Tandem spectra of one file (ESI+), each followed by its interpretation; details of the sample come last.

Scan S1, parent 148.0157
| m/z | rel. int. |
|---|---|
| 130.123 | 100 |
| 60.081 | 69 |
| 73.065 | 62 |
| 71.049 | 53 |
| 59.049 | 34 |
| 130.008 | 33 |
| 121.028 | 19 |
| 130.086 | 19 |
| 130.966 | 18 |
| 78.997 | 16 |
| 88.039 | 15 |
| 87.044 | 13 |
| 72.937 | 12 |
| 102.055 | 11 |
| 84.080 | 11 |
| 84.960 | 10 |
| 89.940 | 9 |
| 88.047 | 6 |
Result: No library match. No formula scored well. By mass alone: 88.039 C3H6NO2+, 87.044 C4H7O2+, 59.049 C3H7O+. RT = 1.2 min

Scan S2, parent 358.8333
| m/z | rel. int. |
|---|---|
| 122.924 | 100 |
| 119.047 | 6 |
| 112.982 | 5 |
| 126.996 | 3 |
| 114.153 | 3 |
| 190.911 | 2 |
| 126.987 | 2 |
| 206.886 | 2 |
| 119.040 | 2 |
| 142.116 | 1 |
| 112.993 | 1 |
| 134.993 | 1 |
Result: Likely inorganic or metal-containing ion. Estimated probability 0.80. RT = 1.1 min

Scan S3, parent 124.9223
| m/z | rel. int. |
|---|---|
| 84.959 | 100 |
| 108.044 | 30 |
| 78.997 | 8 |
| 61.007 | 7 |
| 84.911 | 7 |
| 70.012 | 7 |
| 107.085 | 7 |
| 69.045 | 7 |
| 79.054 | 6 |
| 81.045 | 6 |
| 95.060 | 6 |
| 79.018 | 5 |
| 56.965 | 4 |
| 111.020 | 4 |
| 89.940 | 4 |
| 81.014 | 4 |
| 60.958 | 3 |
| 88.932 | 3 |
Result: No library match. No formula scored well. RT = 1.1 min

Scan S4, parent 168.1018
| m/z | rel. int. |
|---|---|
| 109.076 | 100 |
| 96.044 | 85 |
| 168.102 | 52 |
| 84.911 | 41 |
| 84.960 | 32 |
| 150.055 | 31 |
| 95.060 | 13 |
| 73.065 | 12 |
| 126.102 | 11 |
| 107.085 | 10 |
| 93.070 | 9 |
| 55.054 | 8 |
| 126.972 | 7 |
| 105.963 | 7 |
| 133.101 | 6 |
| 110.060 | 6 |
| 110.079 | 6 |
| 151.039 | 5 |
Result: Likely formula C9H13NO2 ([M+H]+, ion C9H14NO2+). RT = 1.2 min

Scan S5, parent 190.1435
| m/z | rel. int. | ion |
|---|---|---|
| 190.144 | 100 | precursor |
| 122.924 | 20 |  |
| 130.086 | 13 | C6H12NO2+ loss of C3H8O |
| 60.081 | 8 | C3H10N+ loss of C6H10O3 |
| 84.081 | 7 | C5H10N+ loss of C4H10O3 |
| 144.138 | 5 | C8H18NO+ loss of CH2O2 |
| 85.065 | 2 | C5H9O+ loss of C4H11NO2 |
| 131.089 | 2 |  |
| 84.959 | 2 |  |
| 59.049 | 1 | C3H7O+ loss of C6H13NO2 |
Result: Likely formula C9H19NO3 ([M+H]+, ion C9H20NO3+). Estimated probability 0.93. RT = 1.1 min

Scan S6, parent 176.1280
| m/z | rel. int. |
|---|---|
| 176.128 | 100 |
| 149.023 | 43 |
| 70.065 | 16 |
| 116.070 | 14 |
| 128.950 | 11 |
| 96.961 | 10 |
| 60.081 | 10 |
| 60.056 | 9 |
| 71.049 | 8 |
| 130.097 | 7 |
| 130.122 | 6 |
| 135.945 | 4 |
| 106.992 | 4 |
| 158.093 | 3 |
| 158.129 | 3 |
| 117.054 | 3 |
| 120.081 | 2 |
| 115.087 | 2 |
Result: Likely formula C8H17NO3 ([M+H]+, ion C8H18NO3+). RT = 1.1 min

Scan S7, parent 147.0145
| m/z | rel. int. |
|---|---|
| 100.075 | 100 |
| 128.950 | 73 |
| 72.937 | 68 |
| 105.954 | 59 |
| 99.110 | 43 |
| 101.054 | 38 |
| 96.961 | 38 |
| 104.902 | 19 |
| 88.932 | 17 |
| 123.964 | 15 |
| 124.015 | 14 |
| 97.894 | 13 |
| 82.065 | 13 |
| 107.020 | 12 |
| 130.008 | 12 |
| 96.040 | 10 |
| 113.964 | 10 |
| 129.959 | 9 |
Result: Likely inorganic or metal-containing ion. Estimated probability 0.80. RT = 0.8 min

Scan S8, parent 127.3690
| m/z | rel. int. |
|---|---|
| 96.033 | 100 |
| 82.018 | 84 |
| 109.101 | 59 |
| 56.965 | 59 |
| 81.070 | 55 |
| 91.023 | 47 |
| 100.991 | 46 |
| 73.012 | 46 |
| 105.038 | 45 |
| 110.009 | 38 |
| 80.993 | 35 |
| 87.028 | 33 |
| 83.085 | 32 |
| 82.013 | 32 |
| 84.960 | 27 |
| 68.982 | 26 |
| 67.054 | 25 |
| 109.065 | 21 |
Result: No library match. No formula scored well. RT = 1.0 min

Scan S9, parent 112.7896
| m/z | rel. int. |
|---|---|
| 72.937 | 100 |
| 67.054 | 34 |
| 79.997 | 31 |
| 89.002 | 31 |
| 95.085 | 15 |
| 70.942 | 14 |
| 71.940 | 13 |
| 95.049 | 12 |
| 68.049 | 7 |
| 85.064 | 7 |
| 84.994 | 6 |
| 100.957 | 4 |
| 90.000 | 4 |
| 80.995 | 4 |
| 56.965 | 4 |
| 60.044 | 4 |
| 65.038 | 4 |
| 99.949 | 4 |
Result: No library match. No formula scored well. RT = 0.8 min

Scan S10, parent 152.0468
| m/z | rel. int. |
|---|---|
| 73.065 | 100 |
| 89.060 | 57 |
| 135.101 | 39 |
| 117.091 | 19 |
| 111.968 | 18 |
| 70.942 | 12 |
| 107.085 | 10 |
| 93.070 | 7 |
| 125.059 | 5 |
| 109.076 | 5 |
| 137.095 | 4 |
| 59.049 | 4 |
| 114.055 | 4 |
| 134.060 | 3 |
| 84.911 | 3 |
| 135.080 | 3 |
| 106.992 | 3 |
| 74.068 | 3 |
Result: Ion formula probably C6H11KNO+. Another ion of the same compound would help confirm this. RT = 1.1 min

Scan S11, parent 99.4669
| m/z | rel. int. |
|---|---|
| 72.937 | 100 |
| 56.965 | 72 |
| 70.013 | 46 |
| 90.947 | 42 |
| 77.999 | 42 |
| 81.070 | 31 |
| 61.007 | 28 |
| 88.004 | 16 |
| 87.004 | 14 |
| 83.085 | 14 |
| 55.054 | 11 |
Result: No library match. No formula scored well. RT = 0.5 min

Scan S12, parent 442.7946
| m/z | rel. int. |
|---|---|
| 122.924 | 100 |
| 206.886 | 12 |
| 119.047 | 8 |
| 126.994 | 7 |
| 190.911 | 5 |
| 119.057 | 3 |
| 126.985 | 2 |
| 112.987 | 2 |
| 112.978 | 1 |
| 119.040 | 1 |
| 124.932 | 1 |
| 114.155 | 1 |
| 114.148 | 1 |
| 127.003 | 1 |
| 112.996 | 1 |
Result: Likely inorganic or metal-containing ion. Estimated probability 0.80. RT = 1.1 min

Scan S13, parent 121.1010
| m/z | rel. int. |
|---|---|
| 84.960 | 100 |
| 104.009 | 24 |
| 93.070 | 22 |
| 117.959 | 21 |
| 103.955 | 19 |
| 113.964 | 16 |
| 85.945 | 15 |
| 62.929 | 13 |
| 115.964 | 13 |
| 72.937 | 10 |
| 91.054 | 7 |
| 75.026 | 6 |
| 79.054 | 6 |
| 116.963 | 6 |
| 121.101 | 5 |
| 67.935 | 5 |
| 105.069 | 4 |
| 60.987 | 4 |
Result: Ion formula probably C9H13+. Much of the strong signal is not assigned to this ion. RT = 0.8 min

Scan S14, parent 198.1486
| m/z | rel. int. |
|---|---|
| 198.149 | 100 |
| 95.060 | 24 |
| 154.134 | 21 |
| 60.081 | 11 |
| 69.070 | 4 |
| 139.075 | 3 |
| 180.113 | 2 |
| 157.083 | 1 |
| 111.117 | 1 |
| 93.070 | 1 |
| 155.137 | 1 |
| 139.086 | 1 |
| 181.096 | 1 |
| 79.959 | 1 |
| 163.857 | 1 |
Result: Ion formula probably C11H20NO2+. The call may need more than this one scan. RT = 1.1 min

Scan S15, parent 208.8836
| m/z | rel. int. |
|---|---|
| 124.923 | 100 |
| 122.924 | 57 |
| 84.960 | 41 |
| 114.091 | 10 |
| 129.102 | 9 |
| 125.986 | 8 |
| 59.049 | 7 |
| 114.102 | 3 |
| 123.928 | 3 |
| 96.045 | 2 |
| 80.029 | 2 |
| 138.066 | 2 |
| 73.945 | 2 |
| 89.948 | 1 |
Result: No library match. No formula scored well. RT = 1.1 min

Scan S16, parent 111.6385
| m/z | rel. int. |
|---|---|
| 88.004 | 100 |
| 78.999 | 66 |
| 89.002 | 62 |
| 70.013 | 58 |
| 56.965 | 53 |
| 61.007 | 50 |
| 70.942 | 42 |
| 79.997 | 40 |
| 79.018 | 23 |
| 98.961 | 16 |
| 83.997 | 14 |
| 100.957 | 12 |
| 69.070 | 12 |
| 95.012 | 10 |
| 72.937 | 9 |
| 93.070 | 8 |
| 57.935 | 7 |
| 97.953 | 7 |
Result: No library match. No formula scored well. RT = 0.5 min

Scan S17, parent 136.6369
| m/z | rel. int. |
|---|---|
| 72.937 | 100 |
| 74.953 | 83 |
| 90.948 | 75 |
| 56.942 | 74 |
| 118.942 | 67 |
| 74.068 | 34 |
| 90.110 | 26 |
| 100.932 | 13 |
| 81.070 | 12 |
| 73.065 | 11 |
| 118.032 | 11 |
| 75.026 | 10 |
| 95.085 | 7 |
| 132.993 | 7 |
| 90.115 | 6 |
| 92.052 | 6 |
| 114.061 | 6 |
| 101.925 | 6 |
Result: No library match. No formula scored well. RT = 0.9 min

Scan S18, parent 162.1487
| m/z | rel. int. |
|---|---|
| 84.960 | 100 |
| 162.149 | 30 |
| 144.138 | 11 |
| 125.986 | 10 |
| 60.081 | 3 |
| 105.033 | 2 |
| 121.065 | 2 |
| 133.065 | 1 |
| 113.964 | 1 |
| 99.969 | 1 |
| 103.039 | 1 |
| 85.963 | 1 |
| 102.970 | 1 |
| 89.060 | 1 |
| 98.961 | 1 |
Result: Ion formula probably C8H20NO2+. Another ion of the same compound would help confirm this. Much of the strong signal is not assigned to this ion. RT = 1.0 min

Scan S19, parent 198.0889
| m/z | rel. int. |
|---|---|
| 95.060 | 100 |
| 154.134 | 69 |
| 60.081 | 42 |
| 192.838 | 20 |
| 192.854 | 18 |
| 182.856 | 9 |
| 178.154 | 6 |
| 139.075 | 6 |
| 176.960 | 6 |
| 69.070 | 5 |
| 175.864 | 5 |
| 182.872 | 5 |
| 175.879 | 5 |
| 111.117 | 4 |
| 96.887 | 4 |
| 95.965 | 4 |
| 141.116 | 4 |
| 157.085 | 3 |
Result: Ion formula probably C8H17KNO2+. Another ion of the same compound would help confirm this. RT = 1.1 min

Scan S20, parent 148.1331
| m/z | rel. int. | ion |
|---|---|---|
| 148.133 | 100 | precursor |
| 73.065 | 32 | C4H9O+ loss of C3H9NO |
| 130.122 | 22 | C7H16NO+ loss of H2O |
| 59.049 | 17 | C3H7O+ loss of C4H11NO |
| 60.081 | 14 | C3H10N+ loss of C4H8O2 |
| 71.049 | 12 | C4H7O+ loss of C3H11NO |
| 130.008 | 11 |  |
| 84.960 | 9 |  |
| 96.033 | 7 |  |
| 78.997 | 6 |  |
| 121.028 | 6 |  |
| 130.966 | 5 |  |
| 84.080 | 5 | C5H10N+ loss of C2H8O2 |
| 88.952 | 5 |  |
| 72.937 | 4 |  |
| 130.086 | 4 |  |
| 89.940 | 4 |  |
| 105.038 | 4 |  |
Result: Likely formula C7H17NO2 ([M+H]+, ion C7H18NO2+). Estimated probability 0.84. RT = 1.1 min

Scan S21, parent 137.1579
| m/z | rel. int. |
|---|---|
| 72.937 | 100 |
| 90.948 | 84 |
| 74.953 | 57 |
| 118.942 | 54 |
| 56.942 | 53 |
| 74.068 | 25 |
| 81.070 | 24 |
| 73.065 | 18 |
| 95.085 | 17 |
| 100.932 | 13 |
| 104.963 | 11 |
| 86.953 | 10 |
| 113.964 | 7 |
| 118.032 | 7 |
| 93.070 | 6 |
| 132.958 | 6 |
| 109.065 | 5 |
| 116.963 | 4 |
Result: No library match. No formula scored well. RT = 0.6 min

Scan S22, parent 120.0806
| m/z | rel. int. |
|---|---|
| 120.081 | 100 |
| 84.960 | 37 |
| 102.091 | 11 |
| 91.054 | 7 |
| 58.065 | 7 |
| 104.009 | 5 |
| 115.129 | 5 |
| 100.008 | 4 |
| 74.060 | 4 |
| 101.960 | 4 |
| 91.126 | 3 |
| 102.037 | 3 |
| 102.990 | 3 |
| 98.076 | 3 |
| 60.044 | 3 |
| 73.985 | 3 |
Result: The ion is C8H10N+. Another ion of the same compound would help confirm this. RT = 1.2 min

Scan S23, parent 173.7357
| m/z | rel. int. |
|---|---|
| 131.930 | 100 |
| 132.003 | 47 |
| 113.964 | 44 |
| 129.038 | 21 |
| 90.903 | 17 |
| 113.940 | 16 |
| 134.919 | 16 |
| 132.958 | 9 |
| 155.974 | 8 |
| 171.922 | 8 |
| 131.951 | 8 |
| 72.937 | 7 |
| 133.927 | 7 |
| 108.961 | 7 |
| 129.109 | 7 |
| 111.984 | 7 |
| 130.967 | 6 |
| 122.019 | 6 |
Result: Likely inorganic or metal-containing ion. Estimated probability 0.65. RT = 0.5 min

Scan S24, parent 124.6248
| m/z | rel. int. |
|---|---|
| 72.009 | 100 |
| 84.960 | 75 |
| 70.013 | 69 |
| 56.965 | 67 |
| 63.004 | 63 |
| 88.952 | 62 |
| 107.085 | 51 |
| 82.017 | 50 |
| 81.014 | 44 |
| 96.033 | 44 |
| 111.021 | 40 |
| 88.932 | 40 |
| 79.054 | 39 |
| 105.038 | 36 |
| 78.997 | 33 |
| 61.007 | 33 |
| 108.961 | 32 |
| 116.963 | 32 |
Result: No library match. No formula scored well. RT = 0.9 min

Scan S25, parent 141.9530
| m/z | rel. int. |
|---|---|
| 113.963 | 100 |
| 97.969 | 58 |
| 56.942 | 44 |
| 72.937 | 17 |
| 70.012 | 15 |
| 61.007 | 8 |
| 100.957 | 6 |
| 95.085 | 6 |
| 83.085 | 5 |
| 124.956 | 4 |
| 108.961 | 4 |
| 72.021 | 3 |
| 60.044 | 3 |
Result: Likely inorganic or metal-containing ion. Estimated probability 0.65. RT = 0.4 min

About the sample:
The study covers: Aspergillaceae sp., Meruliaceae sp.
MS platform: Q Exactive Plus
Run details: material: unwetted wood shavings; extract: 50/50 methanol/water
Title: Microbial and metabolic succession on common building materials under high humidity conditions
Tags: metabolomics, built environment, wood
